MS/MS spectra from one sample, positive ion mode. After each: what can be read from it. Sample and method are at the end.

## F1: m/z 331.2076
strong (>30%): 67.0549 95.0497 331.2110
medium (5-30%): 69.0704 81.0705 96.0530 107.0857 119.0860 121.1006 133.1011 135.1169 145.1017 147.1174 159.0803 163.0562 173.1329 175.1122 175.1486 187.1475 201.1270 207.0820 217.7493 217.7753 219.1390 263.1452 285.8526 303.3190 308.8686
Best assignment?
Mass differences fit C5H8 to 263.1452. Fragments with one fitting formula: 173.1329 C13H17+, 159.0803 C11H11O+, 147.1174 C11H15+, 145.1017 C11H13+, 135.1169 C10H15+, 133.1011 C10H13+, 119.0860 C9H11+, 107.0857 C8H11+, 95.0497 C6H7O+, 69.0704 C5H9+. No confident formula. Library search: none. Retention time: 9.3 min.

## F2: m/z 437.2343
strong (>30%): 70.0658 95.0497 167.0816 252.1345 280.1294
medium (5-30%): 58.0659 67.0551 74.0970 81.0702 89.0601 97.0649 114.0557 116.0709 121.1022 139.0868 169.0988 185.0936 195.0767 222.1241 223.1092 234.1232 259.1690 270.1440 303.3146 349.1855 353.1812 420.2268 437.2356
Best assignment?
Fragments with one fitting formula: 167.0816 C8H11N2O2+, 139.0868 C7H11N2O+, 116.0709 C5H10NO2+, 97.0649 C6H9O+, 95.0497 C6H7O+, 89.0601 C4H9O2+, 81.0702 C6H9+. No confident formula. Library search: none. Retention time: 9.3 min.

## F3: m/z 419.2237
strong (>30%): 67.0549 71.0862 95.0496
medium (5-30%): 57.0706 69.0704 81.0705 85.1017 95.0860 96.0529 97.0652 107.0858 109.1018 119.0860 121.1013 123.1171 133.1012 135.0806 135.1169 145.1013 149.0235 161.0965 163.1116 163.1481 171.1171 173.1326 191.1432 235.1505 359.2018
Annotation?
Mass differences fit C2H4O2 to 359.2018. Fragments with one fitting formula: 173.1326 C13H17+, 171.1171 C13H15+, 163.1481 C12H19+, 163.1116 C11H15O+, 145.1013 C11H13+, 135.1169 C10H15+, 135.0806 C9H11O+, 133.1012 C10H13+, 123.1171 C9H15+, 121.1013 C9H13+, 119.0860 C9H11+, 109.1018 C8H13+, 107.0858 C8H11+, 97.0652 C6H9O+, 95.0860 C7H11+, 95.0496 C6H7O+, 85.1017 C6H13+, 81.0705 C6H9+, 69.0704 C5H9+. No confident formula. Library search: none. Retention time: 9.3 min.

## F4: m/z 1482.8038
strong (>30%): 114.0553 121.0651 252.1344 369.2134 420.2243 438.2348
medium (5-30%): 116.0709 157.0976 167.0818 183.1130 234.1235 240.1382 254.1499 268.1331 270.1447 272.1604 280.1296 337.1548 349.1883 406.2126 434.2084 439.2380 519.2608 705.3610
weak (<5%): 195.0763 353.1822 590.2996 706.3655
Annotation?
Fragments with one fitting formula: 167.0818 C8H11N2O2+, 157.0976 C7H13N2O2+, 121.0651 C8H9O+, 116.0709 C5H10NO2+, 114.0553 C5H8NO2+. No confident formula. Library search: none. Retention time: 9.4 min.

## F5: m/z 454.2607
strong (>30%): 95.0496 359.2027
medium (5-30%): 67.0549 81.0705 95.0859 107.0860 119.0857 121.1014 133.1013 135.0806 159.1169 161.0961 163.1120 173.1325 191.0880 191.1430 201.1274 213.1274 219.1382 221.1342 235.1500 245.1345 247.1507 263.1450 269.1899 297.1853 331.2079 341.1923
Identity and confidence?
Fragments with one fitting formula: 173.1325 C13H17+, 163.1120 C11H15O+, 159.1169 C12H15+, 135.0806 C9H11O+, 133.1013 C10H13+, 121.1014 C9H13+, 119.0857 C9H11+, 107.0860 C8H11+, 95.0859 C7H11+, 95.0496 C6H7O+. No confident formula. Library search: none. Retention time: 9.3 min.

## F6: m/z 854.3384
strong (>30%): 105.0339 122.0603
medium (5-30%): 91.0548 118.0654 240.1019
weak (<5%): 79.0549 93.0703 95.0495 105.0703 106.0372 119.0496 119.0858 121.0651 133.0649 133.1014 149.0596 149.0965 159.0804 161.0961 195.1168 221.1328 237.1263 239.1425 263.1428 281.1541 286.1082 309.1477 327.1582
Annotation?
Tentatively Paclitaxel, CC(=O)OC1C(=O)C2(C)C(O)CC3OCC3(OC(C)=O)C2C(OC(=O)c2ccccc2)C2(O)CC(OC(=O)C(O)C(NC(=O)c3ccccc3)c3ccccc3)C(C)=C1C2(C)C (C47H51NO14, [M+H]+). Likely class: Prenol lipids. Retention time: 9.4 min.
Annotated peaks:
- 286.1082 C16H16NO4+
- 240.1019 C15H14NO2+
- 133.0649 C9H9O+
- 122.0603 C7H8NO+
- 118.0654 C8H8N+
- 105.0703 C8H9+
- 105.0339 C7H5O+
- 95.0495 C6H7O+
- 91.0548 C7H7+
Possible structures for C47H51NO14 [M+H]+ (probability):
- Paclitaxel, CC(=O)OC1C(=O)C2(C)C(O)CC3OCC3(OC(C)=O)C2C(OC(=O)c2ccccc2)C2(O)CC(OC(=O)C(O)C(NC(=O)c3ccccc3)c3ccccc3)C(C)=C1C2(C)C (0.53)
- CC(=O)OC1C(=O)C2(C)C(O)CC3OCC3(OC(=O)c3ccccc3)C2C(OC(C)=O)C2(O)CC(OC(=O)C(O)C(NC(=O)c3ccccc3)c3ccccc3)C(C)=C1C2(C)C (0.05)
- other (0.42)

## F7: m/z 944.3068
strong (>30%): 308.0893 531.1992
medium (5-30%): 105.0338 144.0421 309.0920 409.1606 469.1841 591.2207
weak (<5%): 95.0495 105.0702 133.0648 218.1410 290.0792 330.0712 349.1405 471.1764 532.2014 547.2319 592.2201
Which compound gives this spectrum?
Ion formula probably C48H50F3NNaO14+. Retention time: 9.4 min.
Annotated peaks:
- 144.0421 C7H7NNaO+
Possible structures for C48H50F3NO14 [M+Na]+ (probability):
- CC(=O)OC1C(=O)C2(C)C(O)CC3OCC3(OC(C)=O)C2C(OC(=O)c2ccccc2)C2(O)CC(OC(=O)C(O)C(NC(=O)c3ccccc3)c3ccc(C(F)(F)F)cc3)C(C)=C1C2(C)C (0.28)
- CC(=O)OC1C(=O)C2(C)C(O)CC3OCC3(OC(C)=O)C2C(OC(=O)c2ccccc2)C2C(O)C(OC(=O)C(O)C(NC(=O)c3ccccc3)c3ccc(C(F)(F)F)cc3)C(C)=C1C2(C)C (0.03)
- other (0.69)

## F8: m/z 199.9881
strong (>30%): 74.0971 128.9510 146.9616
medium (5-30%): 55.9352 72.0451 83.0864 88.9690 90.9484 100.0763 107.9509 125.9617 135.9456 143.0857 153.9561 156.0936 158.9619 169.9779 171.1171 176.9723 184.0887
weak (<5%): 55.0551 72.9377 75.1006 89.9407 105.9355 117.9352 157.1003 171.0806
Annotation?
Likely inorganic or metal-containing ion. Retention time: 9.4 min.

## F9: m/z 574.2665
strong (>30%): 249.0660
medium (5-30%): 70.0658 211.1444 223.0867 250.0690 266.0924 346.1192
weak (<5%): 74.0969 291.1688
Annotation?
Ion formula probably C31H36N5O6+. Retention time: 9.4 min.
Annotated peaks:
- 346.1192 C20H16N3O3+
- 266.0924 C15H12N3O2+
- 249.0660 C15H9N2O2+
- 223.0867 C14H11N2O+
- 211.1444 C11H19N2O2+
- 70.0658 C4H8N+

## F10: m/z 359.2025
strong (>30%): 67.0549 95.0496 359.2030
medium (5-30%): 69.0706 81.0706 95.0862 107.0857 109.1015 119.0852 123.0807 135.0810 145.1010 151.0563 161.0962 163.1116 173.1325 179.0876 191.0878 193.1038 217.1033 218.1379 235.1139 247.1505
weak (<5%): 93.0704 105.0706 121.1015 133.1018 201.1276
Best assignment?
Fragments with one fitting formula: 173.1325 C13H17+, 163.1116 C11H15O+, 145.1010 C11H13+, 135.0810 C9H11O+, 123.0807 C8H11O+, 109.1015 C8H13+, 107.0857 C8H11+, 95.0496 C6H7O+. No confident formula. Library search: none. Retention time: 9.3 min.

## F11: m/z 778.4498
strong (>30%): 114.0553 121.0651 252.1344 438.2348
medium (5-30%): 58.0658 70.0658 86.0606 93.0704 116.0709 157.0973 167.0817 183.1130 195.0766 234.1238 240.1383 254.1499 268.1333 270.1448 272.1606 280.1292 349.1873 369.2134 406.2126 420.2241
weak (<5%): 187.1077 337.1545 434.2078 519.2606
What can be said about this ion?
Fragments with one fitting formula: 167.0817 C8H11N2O2+, 157.0973 C7H13N2O2+, 121.0651 C8H9O+, 116.0709 C5H10NO2+, 114.0553 C5H8NO2+, 93.0704 C7H9+, 86.0606 C4H8NO+. No confident formula. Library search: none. Retention time: 9.3 min.

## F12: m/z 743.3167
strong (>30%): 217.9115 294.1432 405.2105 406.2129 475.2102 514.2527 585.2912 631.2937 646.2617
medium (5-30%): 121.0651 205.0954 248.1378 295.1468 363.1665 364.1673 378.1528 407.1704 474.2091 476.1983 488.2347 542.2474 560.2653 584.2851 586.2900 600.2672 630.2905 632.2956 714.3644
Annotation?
Ion C37H48KN6O8+, likely [M+K]+ of C37H48N6O8; structure open. Another ion of the same compound would help confirm this. Retention time: 9.4 min.
Annotated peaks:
- 631.2937 C36H42KN5O3+•
- 600.2672 C27H41KN6O7+•
- 585.2912 C30H41N4O8+
- 584.2851 C28H43KN5O6+
- 406.2129 C24H28N3O3+
- 378.1528 C14H29KNO8+
- 363.1665 C17H23N4O5+
- 295.1468 C18H24KO+
- 121.0651 C8H9O+

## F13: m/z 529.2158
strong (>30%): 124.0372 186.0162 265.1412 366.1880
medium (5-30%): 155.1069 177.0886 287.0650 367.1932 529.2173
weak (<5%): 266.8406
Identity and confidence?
[M+Na]+ of C25H34N2O9; a weak lead is Antimycin A4a, CCCCC1C(=O)OC(C)C(NC(=O)c2cccc(NC=O)c2O)C(=O)OC(C)C1OC(=O)C(C)C or something close to it. Likely class: Benzene and substituted derivatives. Retention time: 9.3 min.
Annotated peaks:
- 529.2173 precursor
- 287.0650 C12H12N2NaO5+
- 265.1412 C13H22NaO4+
- 186.0162 C8H5NNaO3+
- 177.0886 C9H14NaO2+
- 155.1069 C9H15O2+
- 124.0372 C4H7NNaO2+
Possible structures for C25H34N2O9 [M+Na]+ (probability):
- Antimycin A4a, CCCCC1C(=O)OC(C)C(NC(=O)c2cccc(NC=O)c2O)C(=O)OC(C)C1OC(=O)C(C)C (0.19)
- Antimycin A4, CCCCC1C(=O)OC(C)C(NC(=O)c2cccc(NC=O)c2O)C(=O)OC(C)C1OC(=O)CCC (0.18)
- CCCCC1C(=O)OC(C)C(NC(=O)c2cccc(NC=O)c2O)C(=O)OCC1OC(=O)CC(C)C (0.03)
- other (0.60)

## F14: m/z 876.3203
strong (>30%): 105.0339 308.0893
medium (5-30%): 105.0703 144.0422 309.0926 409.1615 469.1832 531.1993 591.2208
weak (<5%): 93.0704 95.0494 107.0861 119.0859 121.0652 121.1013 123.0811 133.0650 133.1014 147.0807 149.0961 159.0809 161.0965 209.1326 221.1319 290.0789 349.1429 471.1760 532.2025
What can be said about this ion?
Tentatively Paclitaxel, CC(=O)OC1C(=O)C2(C)C(O)CC3OCC3(OC(C)=O)C2C(OC(=O)c2ccccc2)C2(O)CC(OC(=O)C(O)C(NC(=O)c3ccccc3)c3ccccc3)C(C)=C1C2(C)C (C47H51NO14, [M+Na]+). Likely class: Prenol lipids. Retention time: 9.4 min.
Annotated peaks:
- 591.2208 C31H36NaO10+
- 531.1993 C29H32NaO8+
- 308.0893 C16H15NNaO4+
- 290.0789 C16H13NNaO3+
- 144.0422 C7H7NNaO+
- 105.0703 C8H9+
- 105.0339 C7H5O+
Possible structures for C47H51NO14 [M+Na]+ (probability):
- Paclitaxel, CC(=O)OC1C(=O)C2(C)C(O)CC3OCC3(OC(C)=O)C2C(OC(=O)c2ccccc2)C2(O)CC(OC(=O)C(O)C(NC(=O)c3ccccc3)c3ccccc3)C(C)=C1C2(C)C (0.56)
- CC(=O)OC1C(=O)C2(C)C(O)CC3OCC3(OC(=O)c3ccccc3)C2C(OC(C)=O)C2(O)CC(OC(=O)C(O)C(NC(=O)c3ccccc3)c3ccccc3)C(C)=C1C2(C)C (0.05)
- CC(=O)OC1C(=O)C2(C)C(O)CC(OC(C)=O)C3(CO3)C2C(OC(=O)c2ccccc2)C2(O)CC(OC(=O)C(O)C(NC(=O)c3ccccc3)c3ccccc3)C(C)=C1C2(C)C (0.04)
- other (0.35)

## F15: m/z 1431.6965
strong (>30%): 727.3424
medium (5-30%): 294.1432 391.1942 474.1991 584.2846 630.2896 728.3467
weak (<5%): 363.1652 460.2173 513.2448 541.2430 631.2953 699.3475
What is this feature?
Ion formula probably C74H96N12NaO16+. Much of the strong signal is not assigned to this ion. Retention time: 9.4 min.

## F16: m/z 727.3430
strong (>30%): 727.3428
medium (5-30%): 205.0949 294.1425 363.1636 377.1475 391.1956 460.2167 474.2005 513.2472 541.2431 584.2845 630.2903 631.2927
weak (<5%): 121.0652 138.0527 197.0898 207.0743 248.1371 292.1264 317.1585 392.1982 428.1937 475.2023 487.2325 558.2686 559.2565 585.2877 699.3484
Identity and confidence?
[M+Na]+ of C37H48N6O8; a weak lead is Antibiotic A-54556B, CC=CC=CC=CC(=O)NC(Cc1ccccc1)C(=O)NC1COC(=O)C2CCCN2C(=O)C(C)NC(=O)C(C)N(C)C(=O)C2CCCN2C1=O or something close to it. Likely class: Peptidomimetics. Retention time: 9.3 min.
Annotated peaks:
- 727.3428 precursor
- 699.3484 C36H48N6NaO7+ (CO lost)
- 630.2903 C32H41N5NaO7+ (C5H7NO lost)
- 584.2845 C31H39N5NaO5+
- 558.2686 C29H37N5NaO5+
- 541.2431 C29H34N4NaO5+
- 460.2167 C20H31N5NaO6+
- 428.1937 C21H26N5O5+
- 391.1956 C17H28N4NaO5+
- 377.1475 C20H22N2NaO4+
- 294.1425 C12H21N3NaO4+
- 248.1371 C11H19N3NaO2+
- 207.0743 C8H12N2NaO3+
- 205.0949 C9H14N2NaO2+
- 197.0898 C7H14N2NaO3+
- 138.0527 C5H9NNaO2+
- 121.0652 C8H9O+
Possible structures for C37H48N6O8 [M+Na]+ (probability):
- Antibiotic A-54556B, CC=CC=CC=CC(=O)NC(Cc1ccccc1)C(=O)NC1COC(=O)C2CCCN2C(=O)C(C)NC(=O)C(C)N(C)C(=O)C2CCCN2C1=O (0.62)
- other (0.38)

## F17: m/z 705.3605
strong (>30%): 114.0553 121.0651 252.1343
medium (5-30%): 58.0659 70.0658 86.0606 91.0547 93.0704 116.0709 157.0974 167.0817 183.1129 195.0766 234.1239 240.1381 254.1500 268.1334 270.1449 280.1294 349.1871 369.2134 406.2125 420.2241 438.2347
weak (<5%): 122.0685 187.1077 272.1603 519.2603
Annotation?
[M+H]+ of C37H48N6O8; a weak lead is Antibiotic A-54556B, CC=CC=CC=CC(=O)NC(Cc1ccccc1)C(=O)NC1COC(=O)C2CCCN2C(=O)C(C)NC(=O)C(C)N(C)C(=O)C2CCCN2C1=O or something close to it. Likely class: Peptidomimetics. Retention time: 9.4 min.
Annotated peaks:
- 519.2603 C29H35N4O5+
- 438.2347 C20H32N5O6+
- 420.2241 C20H30N5O5+
- 406.2125 C24H28N3O3+
- 369.2134 C17H29N4O5+
- 280.1294 C13H18N3O4+
- 272.1603 C12H22N3O4+
- 270.1449 C12H20N3O4+
- 268.1334 C17H18NO2+
- 254.1500 C12H20N3O3+
- 252.1343 C12H18N3O3+
- 240.1381 C16H18NO+
- 234.1239 C12H16N3O2+
- 195.0766 C9H11N2O3+
- 187.1077 C8H15N2O3+
- 183.1129 C9H15N2O2+
- 167.0817 C8H11N2O2+
- 157.0974 C7H13N2O2+
- 121.0651 C8H9O+
- 116.0709 C5H10NO2+
- 114.0553 C5H8NO2+
- 93.0704 C7H9+
- 91.0547 C7H7+
- 86.0606 C4H8NO+
- 70.0658 C4H8N+
- 58.0659 C3H8N+
Possible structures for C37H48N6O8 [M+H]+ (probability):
- Antibiotic A-54556B, CC=CC=CC=CC(=O)NC(Cc1ccccc1)C(=O)NC1COC(=O)C2CCCN2C(=O)C(C)NC(=O)C(C)N(C)C(=O)C2CCCN2C1=O (0.70)
- other (0.30)

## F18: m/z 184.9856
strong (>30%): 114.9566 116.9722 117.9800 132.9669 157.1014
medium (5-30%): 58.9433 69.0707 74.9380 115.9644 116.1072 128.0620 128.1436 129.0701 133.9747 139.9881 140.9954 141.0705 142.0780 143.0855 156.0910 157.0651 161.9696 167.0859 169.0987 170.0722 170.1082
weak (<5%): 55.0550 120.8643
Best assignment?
Likely inorganic or metal-containing ion. A better scan would help confirm this. Retention time: 9.4 min.

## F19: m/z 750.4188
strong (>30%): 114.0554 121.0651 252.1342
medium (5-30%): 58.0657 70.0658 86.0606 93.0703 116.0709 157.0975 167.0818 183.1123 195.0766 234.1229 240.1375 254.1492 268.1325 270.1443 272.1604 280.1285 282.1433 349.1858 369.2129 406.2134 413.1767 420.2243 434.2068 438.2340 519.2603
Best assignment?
Ion formula probably C39H56N7O8+. Retention time: 9.4 min.
Annotated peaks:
- 519.2603 C29H35N4O5+
- 420.2243 C20H30N5O5+
- 406.2134 C24H28N3O3+
- 349.1858 C16H29O8+
- 280.1285 C11H16N6O3+•
- 272.1604 C12H22N3O4+
- 268.1325 C15H16N4O+•
- 252.1342 C12H18N3O3+
- 195.0766 C9H11N2O3+
- 183.1123 C9H15N2O2+
- 167.0818 C8H11N2O2+
- 157.0975 C7H13N2O2+
- 121.0651 C8H9O+
- 116.0709 C5H10NO2+
- 114.0554 C5H8NO2+
- 93.0703 C7H9+
- 86.0606 C4H8NO+
- 70.0658 C4H8N+
- 58.0657 C3H8N+

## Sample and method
Mass spectrometer: Q Exactive HF
Preparation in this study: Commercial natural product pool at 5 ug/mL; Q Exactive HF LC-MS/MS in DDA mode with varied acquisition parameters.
Method: DDA, isolation window setting 2
Material: commercial natural products pool
Dose: 5 ug/mL
Data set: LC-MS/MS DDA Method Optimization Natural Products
Keywords: Natural compounds, Parameters, DDA
